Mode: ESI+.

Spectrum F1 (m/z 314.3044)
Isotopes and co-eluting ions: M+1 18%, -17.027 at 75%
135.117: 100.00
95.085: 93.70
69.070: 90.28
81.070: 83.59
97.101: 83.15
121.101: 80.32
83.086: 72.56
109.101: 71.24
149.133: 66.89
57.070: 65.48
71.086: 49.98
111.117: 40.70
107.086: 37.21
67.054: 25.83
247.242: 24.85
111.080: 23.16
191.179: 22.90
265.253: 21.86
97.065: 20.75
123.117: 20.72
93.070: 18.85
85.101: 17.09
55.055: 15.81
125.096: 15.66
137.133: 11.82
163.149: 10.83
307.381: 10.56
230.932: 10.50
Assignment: Ion C19H40NO2+, likely [M+NH4]+ of C19H36O2; structure open. Likely class: Fatty Acyls. Estimated probability 0.72. tR 39.2 min.
Peaks:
265.253: C18H33O+ loss of CH7NO
247.242: C18H31+ loss of CH9NO2
163.149: C12H19+ loss of C7H21NO2
149.133: C11H17+ loss of C8H23NO2
137.133: C10H17+ loss of C9H23NO2
135.117: C10H15+ loss of C9H25NO2
125.096: C8H13O+ loss of C11H27NO
123.117: C9H15+ loss of C10H25NO2
121.101: C9H13+ loss of C10H27NO2
111.117: C8H15+
111.080: C7H11O+
109.101: C8H13+
107.086: C8H11+
97.101: C7H13+
97.065: C6H9O+
95.085: C7H11+
93.070: C7H9+
85.101: C6H13+
83.086: C6H11+
81.070: C6H9+
71.086: C5H11+
69.070: C5H9+
67.054: C5H7+
57.070: C4H9+
55.055: C4H7+

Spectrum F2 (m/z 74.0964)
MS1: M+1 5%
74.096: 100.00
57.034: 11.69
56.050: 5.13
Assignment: Ion formula probably C4H12N+. tR 39.2 min.

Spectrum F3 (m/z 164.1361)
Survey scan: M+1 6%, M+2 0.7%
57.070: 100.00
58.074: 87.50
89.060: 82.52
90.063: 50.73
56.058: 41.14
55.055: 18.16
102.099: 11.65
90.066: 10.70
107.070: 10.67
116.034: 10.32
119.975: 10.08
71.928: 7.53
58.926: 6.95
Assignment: No confident match or formula. tR 39.3 min.

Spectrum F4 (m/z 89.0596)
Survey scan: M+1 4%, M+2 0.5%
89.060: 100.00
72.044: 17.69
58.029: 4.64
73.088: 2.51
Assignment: Ion formula probably C4H9O2+. tR 39.3 min.

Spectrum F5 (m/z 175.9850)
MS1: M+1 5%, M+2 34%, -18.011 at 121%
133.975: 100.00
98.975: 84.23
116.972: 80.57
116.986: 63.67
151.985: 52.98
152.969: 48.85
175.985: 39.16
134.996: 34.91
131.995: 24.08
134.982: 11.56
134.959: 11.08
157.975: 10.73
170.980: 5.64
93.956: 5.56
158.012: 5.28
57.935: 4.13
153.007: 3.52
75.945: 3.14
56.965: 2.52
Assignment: Likely inorganic or metal-containing ion. Estimated probability 0.80. tR 39.3 min.

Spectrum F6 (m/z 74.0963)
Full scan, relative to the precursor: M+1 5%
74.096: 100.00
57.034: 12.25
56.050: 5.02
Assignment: Ion formula probably C4H12N+. tR 39.4 min.

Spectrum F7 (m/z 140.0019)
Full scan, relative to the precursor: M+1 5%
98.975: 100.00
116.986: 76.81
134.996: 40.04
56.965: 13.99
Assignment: Likely inorganic or metal-containing ion. Estimated probability 0.80. tR 39.4 min.

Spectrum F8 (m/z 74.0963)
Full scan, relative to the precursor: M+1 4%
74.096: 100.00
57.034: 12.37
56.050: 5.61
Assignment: Ion formula probably C4H12N+. tR 39.5 min.

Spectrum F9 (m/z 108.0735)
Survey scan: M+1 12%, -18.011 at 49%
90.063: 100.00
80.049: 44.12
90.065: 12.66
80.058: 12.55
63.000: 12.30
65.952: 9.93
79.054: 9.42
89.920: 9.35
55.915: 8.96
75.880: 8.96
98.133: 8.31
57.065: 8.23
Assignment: Composition C4H11O3+; not identified further. The selected precursor is its M+1 isotope peak. tR 39.5 min.

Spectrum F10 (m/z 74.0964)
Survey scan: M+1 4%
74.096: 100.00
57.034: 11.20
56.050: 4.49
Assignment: Ion formula probably C4H12N+. tR 39.6 min.

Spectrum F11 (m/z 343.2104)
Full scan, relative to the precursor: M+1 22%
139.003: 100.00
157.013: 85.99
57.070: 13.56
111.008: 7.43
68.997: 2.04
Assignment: Tentatively tributyl (Z)-prop-1-ene-1,2,3-tricarboxylate, CCCCOC(=O)C=C(CC(=O)OCCCC)C(=O)OCCCC or a related isomer (C18H30O6, [M+H]+). Likely class: Carboxylic acids and derivatives. Estimated probability 0.53. tR 39.6 min.
Peaks:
157.013: C6H5O5+ loss of C12H26O
111.008: C5H3O3+
57.070: C4H9+

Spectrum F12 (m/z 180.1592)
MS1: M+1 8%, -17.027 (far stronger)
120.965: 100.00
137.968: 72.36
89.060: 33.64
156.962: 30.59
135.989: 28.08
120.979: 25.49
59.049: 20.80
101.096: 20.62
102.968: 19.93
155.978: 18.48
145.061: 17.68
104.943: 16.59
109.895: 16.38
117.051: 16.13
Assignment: Likely inorganic or metal-containing ion. A better scan would help confirm this. Estimated probability 0.78. tR 39.7 min.

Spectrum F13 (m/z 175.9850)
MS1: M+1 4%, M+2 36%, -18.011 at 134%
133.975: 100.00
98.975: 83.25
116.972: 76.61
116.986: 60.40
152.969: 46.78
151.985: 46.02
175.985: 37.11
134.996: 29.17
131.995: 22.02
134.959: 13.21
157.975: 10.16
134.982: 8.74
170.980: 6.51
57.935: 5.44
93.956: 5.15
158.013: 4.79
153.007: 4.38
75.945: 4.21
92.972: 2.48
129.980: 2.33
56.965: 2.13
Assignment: Likely inorganic or metal-containing ion. Estimated probability 0.80. tR 39.7 min.

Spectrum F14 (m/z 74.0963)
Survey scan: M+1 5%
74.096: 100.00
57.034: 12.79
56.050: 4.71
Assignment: Ion formula probably C4H12N+. tR 39.7 min.

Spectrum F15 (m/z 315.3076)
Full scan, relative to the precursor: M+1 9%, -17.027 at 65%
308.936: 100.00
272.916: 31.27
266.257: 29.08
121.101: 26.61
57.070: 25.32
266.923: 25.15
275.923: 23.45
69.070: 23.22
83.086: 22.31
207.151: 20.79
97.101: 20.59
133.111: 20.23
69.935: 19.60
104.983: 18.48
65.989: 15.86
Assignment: Composition C19H40NO2+; not identified further. The selected precursor is its M+1 isotope peak. tR 39.8 min.

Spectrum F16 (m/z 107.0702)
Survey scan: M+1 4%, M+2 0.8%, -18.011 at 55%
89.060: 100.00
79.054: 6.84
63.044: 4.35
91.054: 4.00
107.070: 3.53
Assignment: Likely Diethylene glycol, OCCOCCO (C4H10O3, [M+H]+). Likely class: Organooxygen compounds. Estimated probability 0.71. tR 39.8 min.
Peaks:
107.070: C4H11O3+ (precursor)
89.060: C4H9O2+ loss of H2O
63.044: C2H7O2+ loss of C2H4O
Possible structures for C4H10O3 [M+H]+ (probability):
0.71 Diethylene glycol, OCCOCCO
0.29 something else

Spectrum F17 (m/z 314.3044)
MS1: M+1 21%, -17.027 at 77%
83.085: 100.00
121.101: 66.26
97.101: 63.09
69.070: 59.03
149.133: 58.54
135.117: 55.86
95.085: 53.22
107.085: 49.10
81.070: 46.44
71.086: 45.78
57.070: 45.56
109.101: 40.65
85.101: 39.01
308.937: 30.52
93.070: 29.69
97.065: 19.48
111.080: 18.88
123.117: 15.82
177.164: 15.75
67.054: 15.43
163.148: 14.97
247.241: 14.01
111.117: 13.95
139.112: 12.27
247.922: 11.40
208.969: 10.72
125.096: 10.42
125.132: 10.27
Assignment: Ion C19H40NO2+, likely [M+NH4]+ of C19H36O2; structure open. Likely class: Fatty Acyls. Estimated probability 0.71. tR 39.8 min.
Peaks:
247.241: C18H31+ loss of CH9NO2
163.148: C12H19+ loss of C7H21NO2
149.133: C11H17+ loss of C8H23NO2
139.112: C9H15O+ loss of C10H25NO
135.117: C10H15+ loss of C9H25NO2
125.132: C9H17+ loss of C10H23NO2
125.096: C8H13O+ loss of C11H27NO
123.117: C9H15+ loss of C10H25NO2
121.101: C9H13+ loss of C10H27NO2
111.117: C8H15+
111.080: C7H11O+
109.101: C8H13+
107.085: C8H11+
97.101: C7H13+
97.065: C6H9O+
95.085: C7H11+
93.070: C7H9+
85.101: C6H13+
83.085: C6H11+
81.070: C6H9+
71.086: C5H11+
69.070: C5H9+
67.054: C5H7+
57.070: C4H9+

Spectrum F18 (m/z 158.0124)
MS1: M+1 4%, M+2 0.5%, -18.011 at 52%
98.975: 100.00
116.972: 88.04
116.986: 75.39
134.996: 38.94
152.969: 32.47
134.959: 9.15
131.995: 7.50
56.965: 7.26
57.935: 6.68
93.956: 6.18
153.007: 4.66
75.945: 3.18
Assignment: Likely inorganic or metal-containing ion. Estimated probability 0.80. tR 39.8 min.

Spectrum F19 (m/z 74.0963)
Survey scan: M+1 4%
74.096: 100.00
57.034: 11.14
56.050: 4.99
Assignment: Ion formula probably C4H12N+. tR 39.8 min.

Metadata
Organism: Mus musculus
Acquired on: Thermo Exactive Plus Orbitrap
Time: 9 h
Treatment: LPS
Genotype: wild type
Method: HILIC, positive mode
Material: bone marrow-derived macrophages
This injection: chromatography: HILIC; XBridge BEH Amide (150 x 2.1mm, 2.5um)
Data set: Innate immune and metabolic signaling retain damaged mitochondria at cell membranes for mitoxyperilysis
